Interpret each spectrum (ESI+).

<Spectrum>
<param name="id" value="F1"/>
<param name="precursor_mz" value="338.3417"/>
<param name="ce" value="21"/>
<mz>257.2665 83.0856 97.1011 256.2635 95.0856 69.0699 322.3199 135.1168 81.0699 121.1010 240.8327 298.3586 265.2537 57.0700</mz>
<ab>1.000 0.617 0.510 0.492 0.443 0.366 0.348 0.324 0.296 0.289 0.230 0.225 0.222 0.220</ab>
<assignment>"" "C6H11+" "C7H13+" "C16H34NO+ loss of C6H10" "C7H11+" "C5H9+" "" "C10H15+" "C6H9+" "C9H13+" "" "" "" "C4H9+"</assignment>
</Spectrum>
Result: Ion formula C22H44NO+; adduct and structure open. It comes off at 6.4 min.

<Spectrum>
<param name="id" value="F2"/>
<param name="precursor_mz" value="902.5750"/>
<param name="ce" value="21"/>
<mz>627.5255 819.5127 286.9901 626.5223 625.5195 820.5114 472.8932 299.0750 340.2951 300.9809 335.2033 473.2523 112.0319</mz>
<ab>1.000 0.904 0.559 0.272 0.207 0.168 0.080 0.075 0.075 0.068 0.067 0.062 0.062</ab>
<assignment>"" "" "" "" "C41H69O4+" "C45H75NO10P+ loss of C2H10O3" "" "" "" "" "" "" ""</assignment>
</Spectrum>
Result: C47H85NO13P+; most likely C47H81O13P as [M+NH4]+. No structure assigned. Likely class: Glycerophospholipids. This scan alone may not settle the call. It comes off at 6.4 min.

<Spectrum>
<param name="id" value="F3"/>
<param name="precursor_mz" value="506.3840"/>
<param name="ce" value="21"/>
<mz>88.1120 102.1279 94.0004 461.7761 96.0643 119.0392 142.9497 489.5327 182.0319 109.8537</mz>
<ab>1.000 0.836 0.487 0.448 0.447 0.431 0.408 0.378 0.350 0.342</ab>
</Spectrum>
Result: Tentative composition C30H52NO5+. Some main peaks are unassigned, so the spectrum may be mixed. It comes off at 6.4 min.

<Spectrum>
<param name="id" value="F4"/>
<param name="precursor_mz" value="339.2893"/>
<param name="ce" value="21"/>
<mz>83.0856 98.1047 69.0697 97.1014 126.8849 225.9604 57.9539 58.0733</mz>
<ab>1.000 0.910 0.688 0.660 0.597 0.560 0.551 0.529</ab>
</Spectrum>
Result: Tentative composition C21H39O3+. Possibly formed in the source. Some main peaks are unassigned, so the spectrum may be mixed. It comes off at 6.5 min.

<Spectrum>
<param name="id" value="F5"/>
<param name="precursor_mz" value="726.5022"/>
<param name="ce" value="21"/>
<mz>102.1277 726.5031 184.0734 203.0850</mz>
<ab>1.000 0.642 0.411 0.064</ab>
<assignment>"C6H16N+" "precursor" "" "C16H11+"</assignment>
</Spectrum>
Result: Probably PC 30:1, C38H74NO8P, as [M+Na]+. This scan alone may not settle the call. It comes off at 6.4 min.

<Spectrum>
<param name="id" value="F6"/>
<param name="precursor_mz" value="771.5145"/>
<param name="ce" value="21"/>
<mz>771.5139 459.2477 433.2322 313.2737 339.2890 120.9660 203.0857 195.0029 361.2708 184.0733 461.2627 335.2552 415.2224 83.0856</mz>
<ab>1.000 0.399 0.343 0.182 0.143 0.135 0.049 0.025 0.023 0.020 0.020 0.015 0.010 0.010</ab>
<assignment>"precursor" "C21H41NaO7P+" "C19H39NaO7P+" "C19H37O3+" "C21H39O3+" "" "C16H11+" "C3H9NaO6P+" "C21H38NaO3+" "" "C21H43NaO7P+" "" "" ""</assignment>
</Spectrum>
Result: Tentative composition C40H77NaO10P+. It comes off at 6.4 min.

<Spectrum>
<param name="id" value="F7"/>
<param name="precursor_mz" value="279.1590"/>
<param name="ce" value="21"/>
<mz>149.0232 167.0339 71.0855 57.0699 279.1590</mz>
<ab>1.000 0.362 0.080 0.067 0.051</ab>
<assignment>"C8H5O3+" "C8H7O4+" "C5H11+" "C4H9+" "precursor"</assignment>
</Spectrum>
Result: [M+H]+ of C16H22O4; best candidate, uncertain: MEHP, CCCCC(CC)COC(=O)c1ccccc1C(=O)O. It comes off at 6.4 min.
Chance of each structure for C16H22O4 [M+H]+: MEHP, CCCCC(CC)COC(=O)c1ccccc1C(=O)O (67%) | Octyl hydrogen phthalate, CCCCCCCCOC(=O)c1ccccc1C(=O)O (4%) | none of these (29%)

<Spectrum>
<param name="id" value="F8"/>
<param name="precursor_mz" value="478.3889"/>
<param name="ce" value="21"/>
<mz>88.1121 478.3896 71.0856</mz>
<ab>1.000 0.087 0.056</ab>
<assignment>"C5H14N+" "precursor" "C5H11+"</assignment>
</Spectrum>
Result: Tentative composition C29H52NO4+. It comes off at 6.4 min.

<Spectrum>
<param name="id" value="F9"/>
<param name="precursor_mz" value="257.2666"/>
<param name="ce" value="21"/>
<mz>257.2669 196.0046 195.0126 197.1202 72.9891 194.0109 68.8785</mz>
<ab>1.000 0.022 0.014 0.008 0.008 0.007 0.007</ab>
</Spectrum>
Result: Tentative composition C16H34NO+. What was isolated is the M+1 isotope of that ion. It comes off at 6.5 min.

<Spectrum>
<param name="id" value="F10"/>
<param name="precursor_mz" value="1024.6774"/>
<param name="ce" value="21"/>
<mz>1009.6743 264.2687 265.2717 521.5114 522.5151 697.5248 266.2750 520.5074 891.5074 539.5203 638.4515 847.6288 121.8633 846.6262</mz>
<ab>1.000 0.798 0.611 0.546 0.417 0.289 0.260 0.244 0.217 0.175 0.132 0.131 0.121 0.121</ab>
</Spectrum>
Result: Ion formula C52H98NO18+; adduct and structure open. Some main peaks are unassigned, so the spectrum may be mixed. It comes off at 6.4 min.

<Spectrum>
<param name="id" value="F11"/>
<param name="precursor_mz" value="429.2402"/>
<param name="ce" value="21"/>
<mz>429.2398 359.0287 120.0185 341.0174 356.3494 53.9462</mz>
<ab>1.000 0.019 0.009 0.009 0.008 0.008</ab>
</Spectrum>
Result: Likely siloxane background ion. This scan alone may not settle the call. It comes off at 6.4 min.

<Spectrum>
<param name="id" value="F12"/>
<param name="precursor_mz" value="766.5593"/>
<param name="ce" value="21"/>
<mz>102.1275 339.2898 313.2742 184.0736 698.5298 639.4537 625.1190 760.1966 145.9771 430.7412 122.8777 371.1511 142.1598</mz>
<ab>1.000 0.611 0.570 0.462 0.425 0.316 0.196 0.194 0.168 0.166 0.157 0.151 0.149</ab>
<assignment>"" "C21H39O3+" "C19H37O3+" "C5H15NO4P+" "" "" "" "" "C4H3O4P+•" "" "" "" ""</assignment>
</Spectrum>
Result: Tentative composition C40H81NO10P+. It comes off at 6.4 min.

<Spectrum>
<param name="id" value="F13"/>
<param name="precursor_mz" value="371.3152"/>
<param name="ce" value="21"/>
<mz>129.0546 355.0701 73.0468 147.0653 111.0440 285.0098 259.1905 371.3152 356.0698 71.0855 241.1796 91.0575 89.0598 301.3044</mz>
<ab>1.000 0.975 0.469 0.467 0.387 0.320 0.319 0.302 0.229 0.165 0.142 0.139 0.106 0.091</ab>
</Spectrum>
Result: Likely siloxane background ion. This scan alone may not settle the call. It comes off at 6.5 min.

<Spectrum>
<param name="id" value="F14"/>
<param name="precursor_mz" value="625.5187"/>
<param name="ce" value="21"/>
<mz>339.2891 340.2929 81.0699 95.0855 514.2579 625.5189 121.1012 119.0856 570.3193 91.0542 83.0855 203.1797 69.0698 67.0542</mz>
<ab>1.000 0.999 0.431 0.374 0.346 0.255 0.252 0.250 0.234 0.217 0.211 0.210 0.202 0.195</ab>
<assignment>"C21H39O3+" "" "C6H9+" "C7H11+" "" "precursor" "C9H13+" "C9H11+" "" "C7H7+" "C6H11+" "C15H23+" "C5H9+" "C5H7+"</assignment>
</Spectrum>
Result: Tentative composition C41H69O4+. It comes off at 6.4 min.

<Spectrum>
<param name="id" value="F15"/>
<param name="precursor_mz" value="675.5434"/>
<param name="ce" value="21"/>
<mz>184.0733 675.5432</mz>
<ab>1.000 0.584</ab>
<assignment>"C5H15NO4P+" "precursor"</assignment>
</Spectrum>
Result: C37H76N2O6P+; most likely C37H75N2O6P as [M+H]+. No structure assigned. This scan alone may not settle the call. It comes off at 6.5 min.

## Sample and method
Sample origin: Homo sapiens; human cytomegalovirus
Instrument: Thermo Orbitrap Exploris 240
Preparation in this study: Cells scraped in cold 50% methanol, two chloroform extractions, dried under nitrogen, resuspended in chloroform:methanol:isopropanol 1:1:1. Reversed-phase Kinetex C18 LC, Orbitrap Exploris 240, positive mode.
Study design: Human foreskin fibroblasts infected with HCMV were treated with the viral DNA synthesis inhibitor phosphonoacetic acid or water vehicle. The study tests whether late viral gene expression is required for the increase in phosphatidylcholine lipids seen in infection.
Sample metadata: strain: primary human foreskin fibroblasts (HFF); time: 72 hours post infection; method: positive mode, reversed phase C18; material: cultured primary fibroblast cells; treatment: HCMV infection with vehicle (water)
Study: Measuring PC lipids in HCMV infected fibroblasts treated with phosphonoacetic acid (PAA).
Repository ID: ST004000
